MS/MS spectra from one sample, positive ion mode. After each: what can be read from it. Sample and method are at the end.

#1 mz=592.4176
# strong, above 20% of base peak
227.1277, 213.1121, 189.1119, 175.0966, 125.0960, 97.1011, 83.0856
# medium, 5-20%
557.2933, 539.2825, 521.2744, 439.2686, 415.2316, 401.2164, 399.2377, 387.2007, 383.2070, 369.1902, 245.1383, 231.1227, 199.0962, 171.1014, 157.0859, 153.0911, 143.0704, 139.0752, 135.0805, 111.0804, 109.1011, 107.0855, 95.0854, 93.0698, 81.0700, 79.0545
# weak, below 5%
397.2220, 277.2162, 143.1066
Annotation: Tentative formulas, best first: C32H59NNaO7+ (84% of fragment height). By mass alone: 171.1014 C9H15O3+, 157.0859 C8H13O3+, 143.0704 C7H11O3+, 135.0805 C9H11O+, 111.0804 C7H11O+, 109.1011 C8H13+, 107.0855 C8H11+, 97.1011 C7H13+, 95.0854 C7H11+, 93.0698 C7H9+, 83.0856 C6H11+, 81.0700 C6H9+, 79.0545 C6H7+. Eluted at 4.9 min.

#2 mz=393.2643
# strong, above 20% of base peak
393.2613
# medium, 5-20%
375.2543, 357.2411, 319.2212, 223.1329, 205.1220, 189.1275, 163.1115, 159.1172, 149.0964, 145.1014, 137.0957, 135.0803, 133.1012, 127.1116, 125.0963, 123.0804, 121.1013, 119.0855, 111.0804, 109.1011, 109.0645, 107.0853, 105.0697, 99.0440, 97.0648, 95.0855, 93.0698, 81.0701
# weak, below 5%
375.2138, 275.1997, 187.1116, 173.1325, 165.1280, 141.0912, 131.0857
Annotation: Ion formula C23H37O5+; adduct and structure open. A better scan would help confirm this. Eluted at 4.9 min.
Peak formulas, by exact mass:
393.2613 C23H37O5+ precursor
375.2543 C23H35O4+ loss of H2O
357.2411 C23H33O3+ loss of 2 H2O
275.1997 C18H27O2+
223.1329 C13H19O3+
205.1220 C13H17O2+
189.1275 C13H17O+
187.1116 C13H15O+
173.1325 C13H17+
165.1280 C11H17O+
163.1115 C11H15O+
159.1172 C12H15+
149.0964 C10H13O+
145.1014 C11H13+
141.0912 C8H13O2+
137.0957 C9H13O+
135.0803 C9H11O+
133.1012 C10H13+
131.0857 C10H11+
127.1116 C8H15O+
123.0804 C8H11O+
121.1013 C9H13+
119.0855 C9H11+
111.0804 C7H11O+
109.1011 C8H13+
109.0645 C7H9O+
107.0853 C8H11+
105.0697 C8H9+
99.0440 C5H7O2+
97.0648 C6H9O+
95.0855 C7H11+
93.0698 C7H9+
81.0701 C6H9+

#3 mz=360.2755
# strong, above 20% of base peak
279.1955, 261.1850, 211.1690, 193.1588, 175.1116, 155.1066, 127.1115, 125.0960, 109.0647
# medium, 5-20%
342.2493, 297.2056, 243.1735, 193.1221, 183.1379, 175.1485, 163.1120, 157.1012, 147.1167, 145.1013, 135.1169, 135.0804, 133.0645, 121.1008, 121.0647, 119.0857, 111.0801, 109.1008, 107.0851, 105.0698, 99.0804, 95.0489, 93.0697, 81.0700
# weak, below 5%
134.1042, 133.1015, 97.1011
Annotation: Tentative formulas, best first: C19H38NO5+ (100% of fragment height). By mass alone: 157.1012 C12H13+, 155.1066 C9H15O2+, 147.1167 C11H15+, 145.1013 C11H13+, 135.1169 C10H15+, 135.0804 C9H11O+, 127.1115 C8H15O+, 121.1008 C9H13+, 121.0647 C8H9O+, 119.0857 C9H11+, 111.0801 C7H11O+, 109.1008 C8H13+, 109.0647 C7H9O+, 107.0851 C8H11+, 105.0698 C8H9+, 99.0804 C6H11O+, 95.0489 C6H7O+, 93.0697 C7H9+, 81.0700 C6H9+. Eluted at 4.9 min.

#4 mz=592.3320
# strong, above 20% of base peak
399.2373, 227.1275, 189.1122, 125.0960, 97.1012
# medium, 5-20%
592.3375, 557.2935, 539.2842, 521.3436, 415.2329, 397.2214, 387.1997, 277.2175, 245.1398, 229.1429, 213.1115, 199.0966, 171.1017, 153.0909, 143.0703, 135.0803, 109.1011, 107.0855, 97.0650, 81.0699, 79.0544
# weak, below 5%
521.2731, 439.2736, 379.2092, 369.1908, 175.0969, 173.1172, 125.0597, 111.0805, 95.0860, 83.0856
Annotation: Ion formula probably C28H50NO12+. Eluted at 4.9 min.
Peak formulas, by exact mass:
592.3375 C28H50NO12+ precursor
557.2935 C28H45O11+ loss of H2O + NH3
539.2842 C28H43O10+ loss of 2 H2O + NH3
521.2731 C28H41O9+ loss of H9NO3
415.2329 C21H35O8+
399.2373 C21H35O7+
397.2214 C21H33O7+
387.1997 C19H31O8+
369.1908 C19H29O7+
229.1429 C12H21O4+
227.1275 C12H19O4+
213.1115 C11H17O4+
199.0966 C10H15O4+
189.1122 C9H17O4+
175.0969 C8H15O4+
171.1017 C9H15O3+
153.0909 C9H13O2+
143.0703 C7H11O3+
135.0803 C9H11O+
109.1011 C8H13+
107.0855 C8H11+
97.1012 C7H13+
97.0650 C6H9O+
95.0860 C7H11+
83.0856 C6H11+
81.0699 C6H9+
79.0544 C6H7+

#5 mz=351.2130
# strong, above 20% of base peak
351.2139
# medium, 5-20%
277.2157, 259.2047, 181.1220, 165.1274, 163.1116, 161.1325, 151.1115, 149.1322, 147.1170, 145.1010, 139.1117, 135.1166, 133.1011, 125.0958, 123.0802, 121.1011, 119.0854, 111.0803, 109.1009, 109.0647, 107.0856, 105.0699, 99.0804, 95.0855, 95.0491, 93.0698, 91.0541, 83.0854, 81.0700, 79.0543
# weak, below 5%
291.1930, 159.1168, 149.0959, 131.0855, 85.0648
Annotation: Ion formula probably C18H32NaO5+. Eluted at 4.9 min.
Peak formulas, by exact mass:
351.2139 C18H32NaO5+ precursor
291.1930 C16H28NaO3+ loss of C2H4O2
277.2157 C18H29O2+ loss of H3NaO3
259.2047 C18H27O+ loss of H5NaO4
181.1220 C11H17O2+
165.1274 C11H17O+
163.1116 C11H15O+
161.1325 C12H17+
159.1168 C12H15+
151.1115 C10H15O+
149.1322 C11H17+
149.0959 C10H13O+
147.1170 C11H15+
145.1010 C11H13+
139.1117 C9H15O+
135.1166 C10H15+
133.1011 C10H13+
131.0855 C10H11+
123.0802 C8H11O+
121.1011 C9H13+
119.0854 C9H11+
111.0803 C7H11O+
109.1009 C8H13+
109.0647 C7H9O+
107.0856 C8H11+
105.0699 C8H9+
99.0804 C6H11O+
95.0855 C7H11+
95.0491 C6H7O+
93.0698 C7H9+
91.0541 C7H7+
85.0648 C5H9O+
83.0854 C6H11+
81.0700 C6H9+
79.0543 C6H7+

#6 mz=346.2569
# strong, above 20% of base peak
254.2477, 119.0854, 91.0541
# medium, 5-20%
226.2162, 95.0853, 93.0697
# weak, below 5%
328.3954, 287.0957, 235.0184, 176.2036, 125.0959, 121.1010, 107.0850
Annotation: By mass alone: 119.0854 C9H11+, 95.0853 C7H11+, 93.0697 C7H9+, 91.0541 C7H7+. Eluted at 4.9 min.

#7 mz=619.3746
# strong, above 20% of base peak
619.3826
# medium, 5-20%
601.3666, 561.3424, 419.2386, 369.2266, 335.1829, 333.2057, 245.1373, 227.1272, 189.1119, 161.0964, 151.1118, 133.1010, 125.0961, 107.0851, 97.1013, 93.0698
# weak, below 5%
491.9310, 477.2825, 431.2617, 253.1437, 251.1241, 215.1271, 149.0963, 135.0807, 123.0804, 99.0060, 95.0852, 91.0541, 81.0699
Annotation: By mass alone: 151.1118 C10H15O+, 149.0963 C10H13O+, 135.0807 C9H11O+, 133.1010 C10H13+, 123.0804 C8H11O+, 107.0851 C8H11+, 97.1013 C7H13+, 95.0852 C7H11+, 93.0698 C7H9+, 91.0541 C7H7+, 81.0699 C6H9+. Eluted at 4.9 min.

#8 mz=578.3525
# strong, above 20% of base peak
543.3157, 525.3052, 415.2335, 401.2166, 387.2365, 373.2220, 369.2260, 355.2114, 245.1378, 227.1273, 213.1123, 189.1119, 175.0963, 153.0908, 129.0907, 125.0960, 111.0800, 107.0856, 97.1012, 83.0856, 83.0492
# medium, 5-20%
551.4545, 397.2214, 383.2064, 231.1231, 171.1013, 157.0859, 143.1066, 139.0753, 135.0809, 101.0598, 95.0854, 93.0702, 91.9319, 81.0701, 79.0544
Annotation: Ion formula probably C28H52NO11+. Eluted at 5.0 min.
Peak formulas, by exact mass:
543.3157 C28H47O10+ loss of H2O + NH3
525.3052 C28H45O9+ loss of 2 H2O + NH3
415.2335 C21H35O8+
401.2166 C20H33O8+
387.2365 C20H35O7+
373.2220 C19H33O7+
369.2260 C20H33O6+
355.2114 C19H31O6+
245.1378 C12H21O5+
231.1231 C11H19O5+
227.1273 C12H19O4+
213.1123 C11H17O4+
189.1119 C9H17O4+
175.0963 C8H15O4+
171.1013 C9H15O3+
157.0859 C8H13O3+
153.0908 C9H13O2+
143.1066 C8H15O2+
139.0753 C8H11O2+
135.0809 C9H11O+
129.0907 C7H13O2+
111.0800 C7H11O+
107.0856 C8H11+
101.0598 C5H9O2+
97.1012 C7H13+
95.0854 C7H11+
93.0702 C7H9+
83.0856 C6H11+
83.0492 C5H7O+
81.0701 C6H9+
79.0544 C6H7+

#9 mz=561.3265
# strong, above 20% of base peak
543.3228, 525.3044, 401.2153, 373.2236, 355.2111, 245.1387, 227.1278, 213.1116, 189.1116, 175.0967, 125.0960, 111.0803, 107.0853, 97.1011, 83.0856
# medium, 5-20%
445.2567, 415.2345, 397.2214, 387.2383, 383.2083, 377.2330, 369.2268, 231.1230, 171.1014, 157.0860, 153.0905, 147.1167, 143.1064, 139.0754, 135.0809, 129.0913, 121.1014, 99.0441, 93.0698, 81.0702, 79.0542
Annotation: Ion formula probably C28H49O11+. Eluted at 5.0 min.
Peak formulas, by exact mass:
525.3044 C28H45O9+ loss of 2 H2O
445.2567 C26H37O6+
401.2153 C20H33O8+
397.2214 C21H33O7+
387.2383 C20H35O7+
369.2268 C20H33O6+
355.2111 C19H31O6+
245.1387 C12H21O5+
231.1230 C11H19O5+
227.1278 C12H19O4+
213.1116 C11H17O4+
189.1116 C9H17O4+
175.0967 C8H15O4+
171.1014 C9H15O3+
157.0860 C8H13O3+
153.0905 C9H13O2+
147.1167 C11H15+
143.1064 C8H15O2+
139.0754 C8H11O2+
135.0809 C9H11O+
129.0913 C7H13O2+
121.1014 C9H13+
111.0803 C7H11O+
107.0853 C8H11+
99.0441 C5H7O2+
97.1011 C7H13+
93.0698 C7H9+
83.0856 C6H11+
81.0702 C6H9+
79.0542 C6H7+

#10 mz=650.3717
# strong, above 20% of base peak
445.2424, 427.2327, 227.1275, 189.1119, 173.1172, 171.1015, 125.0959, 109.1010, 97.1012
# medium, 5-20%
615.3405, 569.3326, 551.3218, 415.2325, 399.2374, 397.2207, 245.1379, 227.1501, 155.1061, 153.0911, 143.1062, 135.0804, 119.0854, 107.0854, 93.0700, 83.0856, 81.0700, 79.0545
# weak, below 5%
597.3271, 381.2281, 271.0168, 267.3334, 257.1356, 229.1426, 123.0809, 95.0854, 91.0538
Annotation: Ion formula probably C31H56NO13+. Eluted at 5.0 min.
Peak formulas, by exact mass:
597.3271 C31H49O11+ loss of 2 H2O + NH3
569.3326 C30H49O10+ loss of CH7NO3
551.3218 C30H47O9+ loss of CH9NO4
445.2424 C22H37O9+
427.2327 C22H35O8+
415.2325 C21H35O8+
399.2374 C21H35O7+
397.2207 C21H33O7+
245.1379 C12H21O5+
229.1426 C12H21O4+
227.1275 C12H19O4+
189.1119 C9H17O4+
173.1172 C9H17O3+
171.1015 C9H15O3+
155.1061 C9H15O2+
153.0911 C9H13O2+
143.1062 C8H15O2+
135.0804 C9H11O+
119.0854 C9H11+
109.1010 C8H13+
107.0854 C8H11+
97.1012 C7H13+
95.0854 C7H11+
93.0700 C7H9+
83.0856 C6H11+
81.0700 C6H9+
79.0545 C6H7+

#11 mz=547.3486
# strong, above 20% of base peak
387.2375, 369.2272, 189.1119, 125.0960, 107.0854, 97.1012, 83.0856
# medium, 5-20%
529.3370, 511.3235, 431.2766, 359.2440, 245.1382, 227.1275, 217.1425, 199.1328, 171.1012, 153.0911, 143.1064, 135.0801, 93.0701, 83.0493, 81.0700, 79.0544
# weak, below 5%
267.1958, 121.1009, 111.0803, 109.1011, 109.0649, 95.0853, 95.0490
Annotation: Likely formula C28H50O10 ([M+H]+, ion C28H51O10+). Eluted at 5.0 min.
Peak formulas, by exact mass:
529.3370 C28H49O9+ loss of H2O
387.2375 C20H35O7+
369.2272 C20H33O6+
359.2440 C19H35O6+
267.1958 C16H27O3+
245.1382 C12H21O5+
227.1275 C12H19O4+
217.1425 C11H21O4+
199.1328 C11H19O3+
189.1119 C9H17O4+
171.1012 C9H15O3+
153.0911 C9H13O2+
143.1064 C8H15O2+
135.0801 C9H11O+
111.0803 C7H11O+
109.1011 C8H13+
107.0854 C8H11+
97.1012 C7H13+
95.0853 C7H11+
93.0701 C7H9+
83.0856 C6H11+
83.0493 C5H7O+
81.0700 C6H9+
79.0544 C6H7+

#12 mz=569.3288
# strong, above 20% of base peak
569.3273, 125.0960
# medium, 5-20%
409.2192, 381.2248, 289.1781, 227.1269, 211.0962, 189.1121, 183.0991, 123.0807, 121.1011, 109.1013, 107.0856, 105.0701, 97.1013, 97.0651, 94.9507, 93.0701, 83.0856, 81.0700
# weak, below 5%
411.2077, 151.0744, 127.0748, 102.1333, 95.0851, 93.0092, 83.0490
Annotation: Ion formula probably C28H50NaO10+. Eluted at 5.0 min.
Peak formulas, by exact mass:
569.3273 C28H50NaO10+ precursor
409.2192 C20H34NaO7+
381.2248 C19H34NaO6+
289.1781 C16H26NaO3+
227.1269 C12H19O4+
211.0962 C11H15O4+
189.1121 C9H17O4+
183.0991 C8H16NaO3+
151.0744 C9H11O2+
127.0748 C7H11O2+
123.0807 C8H11O+
121.1011 C9H13+
109.1013 C8H13+
107.0856 C8H11+
105.0701 C8H9+
97.1013 C7H13+
97.0651 C6H9O+
95.0851 C7H11+
93.0701 C7H9+
83.0856 C6H11+
83.0490 C5H7O+
81.0700 C6H9+

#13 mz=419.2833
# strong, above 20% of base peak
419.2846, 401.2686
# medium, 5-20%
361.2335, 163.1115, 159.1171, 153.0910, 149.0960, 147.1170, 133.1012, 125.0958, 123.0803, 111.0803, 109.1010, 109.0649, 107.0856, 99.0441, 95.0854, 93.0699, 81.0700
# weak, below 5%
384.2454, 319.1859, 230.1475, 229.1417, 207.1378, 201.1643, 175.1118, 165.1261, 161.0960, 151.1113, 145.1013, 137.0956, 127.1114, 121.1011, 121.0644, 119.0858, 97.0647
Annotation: Ion formula probably C21H40NO7+. The selected precursor is its M+1 isotope peak. Eluted at 5.0 min.

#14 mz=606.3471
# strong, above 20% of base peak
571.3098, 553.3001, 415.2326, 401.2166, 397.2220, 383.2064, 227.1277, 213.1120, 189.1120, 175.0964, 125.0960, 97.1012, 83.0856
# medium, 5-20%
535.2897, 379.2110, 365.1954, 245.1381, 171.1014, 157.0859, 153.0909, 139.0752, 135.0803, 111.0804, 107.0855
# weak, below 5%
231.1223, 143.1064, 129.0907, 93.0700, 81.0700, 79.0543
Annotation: Ion formula probably C29H52NO12+. Eluted at 5.0 min.
Peak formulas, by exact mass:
571.3098 C29H47O11+ loss of H2O + NH3
553.3001 C29H45O10+ loss of 2 H2O + NH3
535.2897 C29H43O9+ loss of H9NO3
415.2326 C21H35O8+
401.2166 C20H33O8+
397.2220 C21H33O7+
383.2064 C20H31O7+
245.1381 C12H21O5+
231.1223 C11H19O5+
227.1277 C12H19O4+
213.1120 C11H17O4+
189.1120 C9H17O4+
175.0964 C8H15O4+
171.1014 C9H15O3+
157.0859 C8H13O3+
153.0909 C9H13O2+
139.0752 C8H11O2+
135.0803 C9H11O+
111.0804 C7H11O+
107.0855 C8H11+
97.1012 C7H13+
83.0856 C6H11+
79.0543 C6H7+

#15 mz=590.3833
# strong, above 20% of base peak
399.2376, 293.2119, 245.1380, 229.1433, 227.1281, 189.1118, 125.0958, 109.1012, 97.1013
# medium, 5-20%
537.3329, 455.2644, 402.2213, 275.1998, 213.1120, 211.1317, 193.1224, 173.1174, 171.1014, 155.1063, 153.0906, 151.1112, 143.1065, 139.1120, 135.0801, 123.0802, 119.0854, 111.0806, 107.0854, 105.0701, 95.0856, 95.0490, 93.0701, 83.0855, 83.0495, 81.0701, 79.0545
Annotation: Tentative formulas, best first: C30H57NO8P+ (97% of fragment height). By mass alone: 173.1174 C9H17O3+, 171.1014 C9H15O3+, 155.1063 C9H15O2+, 143.1065 C8H15O2+, 139.1120 C9H15O+, 135.0801 C9H11O+, 123.0802 C8H11O+, 119.0854 C9H11+, 111.0806 C7H11O+, 109.1012 C8H13+, 107.0854 C8H11+, 105.0701 C8H9+, 97.1013 C7H13+, 95.0856 C7H11+, 95.0490 C6H7O+, 93.0701 C7H9+, 83.0855 C6H11+, 83.0495 C5H7O+, 81.0701 C6H9+, 79.0545 C6H7+. Eluted at 5.1 min.

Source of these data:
Study organism: Homo sapiens
MS platform: Q Exactive
Extract: ethanol
Setting: house
Material: surface swab
Project: Homechem LCMS data
Tags: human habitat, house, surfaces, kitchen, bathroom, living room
